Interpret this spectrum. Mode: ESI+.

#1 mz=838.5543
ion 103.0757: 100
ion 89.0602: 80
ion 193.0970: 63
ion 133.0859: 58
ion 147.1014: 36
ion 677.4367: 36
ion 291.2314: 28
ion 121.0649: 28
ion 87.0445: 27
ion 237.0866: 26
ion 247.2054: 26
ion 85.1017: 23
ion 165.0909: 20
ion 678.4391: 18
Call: Best ion formula, uncertain: C42H80NO15+. This scan alone may not settle the call. Confidence 0.75. Observed at 7.6 min.
Assigned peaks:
85.1017 C6H13+
87.0445 C4H7O2+
89.0602 C4H9O2+
103.0757 C5H11O2+
121.0649 C8H9O+
147.1014 C7H15O3+
165.0909 C10H13O2+
247.2054 C17H27O+
291.2314 C19H31O2+
677.4367 C31H65O15+ loss of C11H15N
678.4391 C34H64NO12+ loss of C8H16O3

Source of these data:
Source: Homo sapiens
Acquired on: Q Exactive
Study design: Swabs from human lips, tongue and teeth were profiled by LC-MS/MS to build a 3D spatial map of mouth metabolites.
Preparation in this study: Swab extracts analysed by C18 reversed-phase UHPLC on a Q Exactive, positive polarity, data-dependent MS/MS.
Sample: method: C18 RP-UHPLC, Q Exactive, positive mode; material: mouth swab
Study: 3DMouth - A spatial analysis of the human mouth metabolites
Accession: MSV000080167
